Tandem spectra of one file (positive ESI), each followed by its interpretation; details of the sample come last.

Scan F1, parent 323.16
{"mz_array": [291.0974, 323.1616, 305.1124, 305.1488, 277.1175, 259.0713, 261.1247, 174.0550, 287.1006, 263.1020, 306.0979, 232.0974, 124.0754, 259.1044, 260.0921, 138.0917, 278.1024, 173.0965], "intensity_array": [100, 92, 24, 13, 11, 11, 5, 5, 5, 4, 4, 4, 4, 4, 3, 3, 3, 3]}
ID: Unassigned. Eluted at 166 s.

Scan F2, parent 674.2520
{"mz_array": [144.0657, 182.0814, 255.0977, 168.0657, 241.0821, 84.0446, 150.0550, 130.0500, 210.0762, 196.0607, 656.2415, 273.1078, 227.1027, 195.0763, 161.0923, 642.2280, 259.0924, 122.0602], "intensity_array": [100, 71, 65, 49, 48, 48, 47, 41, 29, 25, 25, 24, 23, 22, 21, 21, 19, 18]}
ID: By mass alone: 168.0657 C8H10NO3+, 161.0923 C6H13N2O3+, 144.0657 C6H10NO3+, 130.0500 C5H8NO3+, 122.0602 C7H8NO+, 84.0446 C4H6NO+. Eluted at 166 s.

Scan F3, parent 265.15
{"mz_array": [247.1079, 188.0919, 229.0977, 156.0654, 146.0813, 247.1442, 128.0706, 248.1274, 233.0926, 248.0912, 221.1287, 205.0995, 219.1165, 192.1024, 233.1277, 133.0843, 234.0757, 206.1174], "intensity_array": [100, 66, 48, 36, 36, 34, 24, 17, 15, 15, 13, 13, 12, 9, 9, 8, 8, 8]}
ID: By mass alone: 146.0813 C6H12NO3+, 128.0706 C6H10NO2+. Eluted at 167 s.

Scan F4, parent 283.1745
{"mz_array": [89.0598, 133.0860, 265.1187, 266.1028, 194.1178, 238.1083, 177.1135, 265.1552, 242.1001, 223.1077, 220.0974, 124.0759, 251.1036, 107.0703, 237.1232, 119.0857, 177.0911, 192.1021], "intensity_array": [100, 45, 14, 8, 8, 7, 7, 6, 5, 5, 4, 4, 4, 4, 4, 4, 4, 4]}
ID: By mass alone: 133.0860 C6H13O3+, 89.0598 C4H9O2+. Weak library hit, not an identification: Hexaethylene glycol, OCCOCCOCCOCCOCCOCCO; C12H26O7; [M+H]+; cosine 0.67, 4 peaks. Eluted at 168 s.

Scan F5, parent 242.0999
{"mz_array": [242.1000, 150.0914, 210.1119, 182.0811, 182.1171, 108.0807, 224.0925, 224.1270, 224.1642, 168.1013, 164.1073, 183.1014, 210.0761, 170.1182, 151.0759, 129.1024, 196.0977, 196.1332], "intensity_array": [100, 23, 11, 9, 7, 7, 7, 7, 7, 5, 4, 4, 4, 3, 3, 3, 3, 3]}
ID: By mass alone: 170.1182 C9H16NO2+. Eluted at 169 s.

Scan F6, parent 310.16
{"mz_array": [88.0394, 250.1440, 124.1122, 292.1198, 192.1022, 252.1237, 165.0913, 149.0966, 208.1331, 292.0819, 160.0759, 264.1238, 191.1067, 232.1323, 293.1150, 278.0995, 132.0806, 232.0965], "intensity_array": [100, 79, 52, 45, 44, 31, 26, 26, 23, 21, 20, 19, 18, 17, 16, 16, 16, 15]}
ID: By mass alone: 149.0966 C10H13O+, 132.0806 C9H10N+, 124.1122 C8H14N+, 88.0394 C3H6NO2+. Eluted at 171 s.

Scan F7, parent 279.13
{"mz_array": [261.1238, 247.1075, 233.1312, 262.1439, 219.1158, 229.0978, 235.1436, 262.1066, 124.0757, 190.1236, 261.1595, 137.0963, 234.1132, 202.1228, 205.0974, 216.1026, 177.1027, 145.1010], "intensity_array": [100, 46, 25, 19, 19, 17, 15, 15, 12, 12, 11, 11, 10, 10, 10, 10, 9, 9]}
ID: By mass alone: 137.0963 C9H13O+, 124.0757 C7H10NO+. Eluted at 172 s.

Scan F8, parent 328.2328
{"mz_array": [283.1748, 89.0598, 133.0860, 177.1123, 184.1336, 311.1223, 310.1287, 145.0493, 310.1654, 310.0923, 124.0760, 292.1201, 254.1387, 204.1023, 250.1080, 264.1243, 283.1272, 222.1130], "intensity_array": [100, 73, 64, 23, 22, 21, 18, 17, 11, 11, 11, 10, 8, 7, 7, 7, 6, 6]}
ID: By mass alone: 124.0760 C7H10NO+, 89.0598 C4H9O2+. Eluted at 173 s.

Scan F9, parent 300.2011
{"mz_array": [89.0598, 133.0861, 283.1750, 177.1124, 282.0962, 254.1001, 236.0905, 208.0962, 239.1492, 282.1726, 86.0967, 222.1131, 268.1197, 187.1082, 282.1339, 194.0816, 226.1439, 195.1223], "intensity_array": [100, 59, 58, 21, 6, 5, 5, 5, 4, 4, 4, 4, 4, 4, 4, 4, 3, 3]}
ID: By mass alone: 89.0598 C4H9O2+. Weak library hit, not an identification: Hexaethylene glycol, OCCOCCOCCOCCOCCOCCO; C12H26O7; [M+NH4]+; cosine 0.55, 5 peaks. Eluted at 173 s.

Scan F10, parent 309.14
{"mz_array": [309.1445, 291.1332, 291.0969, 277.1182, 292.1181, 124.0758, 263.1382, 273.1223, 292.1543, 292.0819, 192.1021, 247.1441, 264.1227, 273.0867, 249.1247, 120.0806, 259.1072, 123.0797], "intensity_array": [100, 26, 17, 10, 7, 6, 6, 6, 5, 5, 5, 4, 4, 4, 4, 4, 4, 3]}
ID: Reads as metal adduct ion. Confidence 0.69. Eluted at 174 s.

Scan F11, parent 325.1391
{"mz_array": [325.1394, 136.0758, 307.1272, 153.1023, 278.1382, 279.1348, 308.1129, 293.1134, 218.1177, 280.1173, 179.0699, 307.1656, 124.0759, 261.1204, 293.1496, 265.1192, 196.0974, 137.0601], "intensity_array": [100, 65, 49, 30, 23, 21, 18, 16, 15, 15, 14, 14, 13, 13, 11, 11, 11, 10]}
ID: By mass alone: 153.1023 C8H13N2O+, 136.0758 C8H10NO+, 124.0759 C7H10NO+. Eluted at 175 s.

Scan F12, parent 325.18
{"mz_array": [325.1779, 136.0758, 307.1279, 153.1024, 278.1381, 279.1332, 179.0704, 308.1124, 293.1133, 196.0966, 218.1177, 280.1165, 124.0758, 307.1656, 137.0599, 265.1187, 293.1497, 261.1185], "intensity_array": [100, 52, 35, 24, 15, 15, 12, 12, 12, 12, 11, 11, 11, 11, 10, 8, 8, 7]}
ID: By mass alone: 153.1024 C8H13N2O+, 136.0758 C8H10NO+, 124.0758 C7H10NO+. Eluted at 176 s.

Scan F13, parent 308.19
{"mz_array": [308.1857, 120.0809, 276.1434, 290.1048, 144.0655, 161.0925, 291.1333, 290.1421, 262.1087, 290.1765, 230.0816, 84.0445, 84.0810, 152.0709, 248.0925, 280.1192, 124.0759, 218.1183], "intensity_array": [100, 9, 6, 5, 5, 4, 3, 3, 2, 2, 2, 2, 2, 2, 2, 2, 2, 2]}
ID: By mass alone: 120.0809 C8H10N+, 84.0810 C5H10N+, 84.0445 C4H6NO+. Eluted at 177 s.

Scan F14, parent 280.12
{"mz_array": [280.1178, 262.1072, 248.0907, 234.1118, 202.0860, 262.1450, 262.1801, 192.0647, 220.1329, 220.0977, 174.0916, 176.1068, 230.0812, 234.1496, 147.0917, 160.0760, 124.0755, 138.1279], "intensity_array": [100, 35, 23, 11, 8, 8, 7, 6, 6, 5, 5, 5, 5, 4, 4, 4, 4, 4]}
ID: By mass alone: 147.0917 C9H11N2+, 138.1279 C9H16N+. Eluted at 179 s.

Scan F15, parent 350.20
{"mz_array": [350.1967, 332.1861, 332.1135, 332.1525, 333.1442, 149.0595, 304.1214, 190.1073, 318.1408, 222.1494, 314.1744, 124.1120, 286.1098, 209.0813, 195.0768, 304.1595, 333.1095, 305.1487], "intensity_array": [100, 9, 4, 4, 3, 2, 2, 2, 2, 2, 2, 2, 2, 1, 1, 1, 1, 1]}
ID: Reads as calcium adduct ion (CaC15H35N2O2Cl+). Confidence 0.55. Eluted at 179 s.

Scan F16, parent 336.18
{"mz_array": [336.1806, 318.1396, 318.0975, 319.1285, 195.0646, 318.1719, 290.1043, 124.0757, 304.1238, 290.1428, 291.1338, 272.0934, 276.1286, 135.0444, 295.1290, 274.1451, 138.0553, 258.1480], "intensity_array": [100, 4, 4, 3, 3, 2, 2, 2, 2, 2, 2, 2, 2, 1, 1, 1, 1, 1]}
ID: By mass alone: 138.0553 C7H8NO2+, 124.0757 C7H10NO+. Eluted at 179 s.

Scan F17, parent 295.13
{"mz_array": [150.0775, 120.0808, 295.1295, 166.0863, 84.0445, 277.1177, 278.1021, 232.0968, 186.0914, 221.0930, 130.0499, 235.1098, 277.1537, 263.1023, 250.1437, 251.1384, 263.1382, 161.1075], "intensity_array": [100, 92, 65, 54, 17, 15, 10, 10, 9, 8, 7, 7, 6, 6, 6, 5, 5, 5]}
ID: By mass alone: 150.0775 C6H8N5+, 130.0499 C5H8NO3+, 120.0808 C8H10N+, 84.0445 C4H6NO+. Eluted at 180 s.

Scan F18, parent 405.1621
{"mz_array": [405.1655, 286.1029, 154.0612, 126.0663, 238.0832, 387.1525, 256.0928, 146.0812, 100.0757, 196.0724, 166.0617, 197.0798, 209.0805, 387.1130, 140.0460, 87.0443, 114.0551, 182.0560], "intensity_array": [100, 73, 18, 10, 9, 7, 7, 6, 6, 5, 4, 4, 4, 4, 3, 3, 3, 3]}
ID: By mass alone: 154.0612 C6H8N3O2+, 146.0812 C6H12NO3+, 126.0663 C5H8N3O+, 100.0757 C5H10NO+. Eluted at 180 s.

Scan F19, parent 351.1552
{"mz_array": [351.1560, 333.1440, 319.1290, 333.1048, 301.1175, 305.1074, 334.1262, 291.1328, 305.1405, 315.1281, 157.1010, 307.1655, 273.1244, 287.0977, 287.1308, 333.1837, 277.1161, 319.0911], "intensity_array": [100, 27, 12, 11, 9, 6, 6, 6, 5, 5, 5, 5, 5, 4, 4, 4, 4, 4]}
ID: Not annotated. Eluted at 181 s.

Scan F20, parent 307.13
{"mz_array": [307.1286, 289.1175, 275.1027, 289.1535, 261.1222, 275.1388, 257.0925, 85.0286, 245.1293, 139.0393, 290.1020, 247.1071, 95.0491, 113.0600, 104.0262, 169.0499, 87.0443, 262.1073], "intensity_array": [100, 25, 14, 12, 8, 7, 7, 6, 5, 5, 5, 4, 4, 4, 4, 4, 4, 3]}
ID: By mass alone: 139.0393 C7H7O3+, 113.0600 C6H9O2+, 87.0443 C4H7O2+, 85.0286 C4H5O2+. Eluted at 183 s.

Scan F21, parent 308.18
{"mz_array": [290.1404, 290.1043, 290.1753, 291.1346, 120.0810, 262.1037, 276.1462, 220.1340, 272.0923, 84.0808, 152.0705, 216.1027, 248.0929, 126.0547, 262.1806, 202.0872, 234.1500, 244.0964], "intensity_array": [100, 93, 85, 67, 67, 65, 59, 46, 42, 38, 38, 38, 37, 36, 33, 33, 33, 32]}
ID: By mass alone: 120.0810 C8H10N+, 84.0808 C5H10N+. Eluted at 183 s.

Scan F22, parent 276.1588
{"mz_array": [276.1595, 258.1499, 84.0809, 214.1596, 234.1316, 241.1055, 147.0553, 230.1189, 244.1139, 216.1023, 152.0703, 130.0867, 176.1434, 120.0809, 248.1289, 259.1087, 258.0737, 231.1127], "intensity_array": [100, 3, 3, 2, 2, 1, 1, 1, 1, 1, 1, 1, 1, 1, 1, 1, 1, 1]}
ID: By mass alone: 130.0867 C6H12NO2+, 120.0809 C8H10N+, 84.0809 C5H10N+. Eluted at 183 s.

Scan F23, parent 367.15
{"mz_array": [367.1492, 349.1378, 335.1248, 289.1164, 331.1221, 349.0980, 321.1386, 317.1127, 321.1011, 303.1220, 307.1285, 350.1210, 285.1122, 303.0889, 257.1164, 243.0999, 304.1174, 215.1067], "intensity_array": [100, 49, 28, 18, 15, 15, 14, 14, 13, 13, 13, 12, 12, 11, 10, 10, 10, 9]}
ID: No annotation. Eluted at 185 s.

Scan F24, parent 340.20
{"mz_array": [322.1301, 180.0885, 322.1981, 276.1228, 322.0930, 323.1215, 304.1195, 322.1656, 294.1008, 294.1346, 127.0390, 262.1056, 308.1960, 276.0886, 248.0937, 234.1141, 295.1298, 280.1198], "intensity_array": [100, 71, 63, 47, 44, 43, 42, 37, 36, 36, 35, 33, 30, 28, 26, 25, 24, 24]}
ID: By mass alone: 127.0390 C6H7O3+. Eluted at 185 s.

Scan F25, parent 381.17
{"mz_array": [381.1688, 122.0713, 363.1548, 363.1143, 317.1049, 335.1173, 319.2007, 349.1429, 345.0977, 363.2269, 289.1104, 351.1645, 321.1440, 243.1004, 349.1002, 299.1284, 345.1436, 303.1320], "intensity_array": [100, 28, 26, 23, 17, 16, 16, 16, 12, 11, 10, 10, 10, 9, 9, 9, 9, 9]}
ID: By mass alone: 122.0713 C6H8N3+. Eluted at 186 s.

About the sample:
Source given for the study: environmental samples
MS platform: Q Exactive
Study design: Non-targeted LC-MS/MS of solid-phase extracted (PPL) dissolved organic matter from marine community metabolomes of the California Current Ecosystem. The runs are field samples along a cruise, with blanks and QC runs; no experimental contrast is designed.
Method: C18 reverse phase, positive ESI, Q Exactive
Latitude and longitude as deposited: 34.85 N, 121.44 W
Material: seawater dissolved organic matter
Extract: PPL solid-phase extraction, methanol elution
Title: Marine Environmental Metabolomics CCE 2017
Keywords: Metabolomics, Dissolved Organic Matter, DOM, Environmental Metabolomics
